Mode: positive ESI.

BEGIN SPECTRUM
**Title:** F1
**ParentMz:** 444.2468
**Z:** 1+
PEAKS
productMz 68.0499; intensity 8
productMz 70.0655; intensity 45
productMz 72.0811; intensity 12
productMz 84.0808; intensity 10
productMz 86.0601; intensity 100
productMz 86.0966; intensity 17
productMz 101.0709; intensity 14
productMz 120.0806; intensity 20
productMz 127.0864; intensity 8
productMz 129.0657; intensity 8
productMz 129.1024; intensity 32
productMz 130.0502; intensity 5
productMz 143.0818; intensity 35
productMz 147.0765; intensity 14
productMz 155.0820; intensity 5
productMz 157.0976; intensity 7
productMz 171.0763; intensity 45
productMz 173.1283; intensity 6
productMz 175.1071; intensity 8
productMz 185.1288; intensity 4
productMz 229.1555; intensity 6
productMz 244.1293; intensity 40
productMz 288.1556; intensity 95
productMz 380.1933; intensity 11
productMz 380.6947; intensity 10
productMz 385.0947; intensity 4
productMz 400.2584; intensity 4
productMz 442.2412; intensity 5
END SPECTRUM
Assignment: Ion C19H34N5O7+, likely [M+H]+ of C19H33N5O7; structure open. Confidence 0.74. Observed at 2.1 min.
Annotated peaks: 380.1933 = C17H26N5O5+ (C2H8O2 lost); 288.1556 = C12H22N3O5+; 244.1293 = C10H18N3O4+; 229.1555 = C11H21N2O3+; 175.1071 = C7H15N2O3+; 173.1283 = C8H17N2O2+; 171.0763 = C7H11N2O3+; 157.0976 = C7H13N2O2+; 155.0820 = C7H11N2O2+; 147.0765 = C5H11N2O3+; 143.0818 = C6H11N2O2+; 130.0502 = C5H8NO3+; 129.1024 = C6H13N2O+; 129.0657 = C5H9N2O2+; 127.0864 = C6H11N2O+; 120.0806 = C8H10N+; 101.0709 = C4H9N2O+; 86.0966 = C5H12N+; 86.0601 = C4H8NO+; 84.0808 = C5H10N+; 72.0811 = C4H10N+; 70.0655 = C4H8N+; 68.0499 = C4H6N+

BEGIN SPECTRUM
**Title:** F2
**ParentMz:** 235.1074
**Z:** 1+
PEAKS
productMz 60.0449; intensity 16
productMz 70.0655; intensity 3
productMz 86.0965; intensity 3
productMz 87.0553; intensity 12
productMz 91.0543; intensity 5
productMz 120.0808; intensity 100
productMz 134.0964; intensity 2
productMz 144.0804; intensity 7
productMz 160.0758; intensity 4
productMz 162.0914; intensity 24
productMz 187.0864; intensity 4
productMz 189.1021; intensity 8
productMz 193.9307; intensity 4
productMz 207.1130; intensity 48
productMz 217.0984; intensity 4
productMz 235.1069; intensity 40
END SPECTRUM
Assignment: [M+H]+ of C12H14N2O3; a weak lead is CYCLO(-PHE-SER), O=C1NC(Cc2ccccc2)C(=O)NC1CO or something close to it. Class: Carboxylic acids and derivatives. Confidence 0.63. Observed at 2.1 min.
Ranked candidates: CYCLO(-PHE-SER), O=C1NC(Cc2ccccc2)C(=O)NC1CO as [M+H]+: 63%; Ser-phe, NC(CO)C(=O)NC(Cc1ccccc1)C(=O)O as [M+H-H2O]+: 6%; other: 31%
Annotated peaks: 235.1069 = C12H15N2O3+ (precursor); 207.1130 = C11H15N2O2+ (CO lost); 189.1021 = C11H13N2O+ (CH2O2 lost); 162.0914 = C10H12NO+ (C2H3NO2 lost); 144.0804 = C10H10N+ (C2H5NO3 lost); 120.0808 = C8H10N+; 91.0543 = C7H7+; 87.0553 = C3H7N2O+; 60.0449 = C2H6NO+

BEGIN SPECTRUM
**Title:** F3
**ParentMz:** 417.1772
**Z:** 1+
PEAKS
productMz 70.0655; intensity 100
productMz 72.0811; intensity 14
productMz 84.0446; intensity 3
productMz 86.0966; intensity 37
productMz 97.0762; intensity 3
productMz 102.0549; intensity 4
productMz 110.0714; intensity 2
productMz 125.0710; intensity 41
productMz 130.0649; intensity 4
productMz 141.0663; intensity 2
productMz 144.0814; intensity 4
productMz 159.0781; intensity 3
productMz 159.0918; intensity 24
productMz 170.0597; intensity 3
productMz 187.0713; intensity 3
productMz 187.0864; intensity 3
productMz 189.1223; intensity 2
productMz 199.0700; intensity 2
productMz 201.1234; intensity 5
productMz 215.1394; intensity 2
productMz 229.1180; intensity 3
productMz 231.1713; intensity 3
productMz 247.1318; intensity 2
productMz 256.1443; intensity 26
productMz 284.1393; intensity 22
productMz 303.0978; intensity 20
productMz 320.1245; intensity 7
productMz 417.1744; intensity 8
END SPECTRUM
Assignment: Likely O=C(O)CC(NC(=O)C(Cc1c[nH]c2ccccc12)NC(=O)C1CCCN1)C(=O)O or a close isomer (C20H24N4O6, [M+H]+). Confidence 0.73. Observed at 2.1 min.
Ranked candidates for C20H24N4O6 [M+H]+: O=C(O)CC(NC(=O)C(Cc1c[nH]c2ccccc12)NC(=O)C1CCCN1)C(=O)O: 73%; other: 27%
Annotated peaks: 417.1744 = C20H25N4O6+ (precursor); 320.1245 = C15H18N3O5+ (C5H7NO lost); 303.0978 = C15H15N2O5+; 284.1393 = C16H18N3O2+; 256.1443 = C15H18N3O+; 201.1234 = C9H17N2O3+; 159.0918 = C10H11N2+; 125.0710 = C6H9N2O+; 86.0966 = C5H12N+; 72.0811 = C4H10N+; 70.0655 = C4H8N+

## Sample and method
MS platform: Q Exactive
Study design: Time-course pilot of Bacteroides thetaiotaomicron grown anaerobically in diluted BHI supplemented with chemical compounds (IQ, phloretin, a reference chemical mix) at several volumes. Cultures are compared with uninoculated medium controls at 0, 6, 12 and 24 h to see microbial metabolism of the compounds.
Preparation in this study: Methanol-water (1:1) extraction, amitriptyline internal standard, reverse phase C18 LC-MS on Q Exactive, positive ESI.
Extract: methanol-water (1:1)
Run type: medium control
Treatment: reference chemical mix
Medium: diluted BHI
Setting: anaerobic
Method: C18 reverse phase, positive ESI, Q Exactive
Time: 12 h
Dataset: Bacteroides thetaiotaomicron
Tags: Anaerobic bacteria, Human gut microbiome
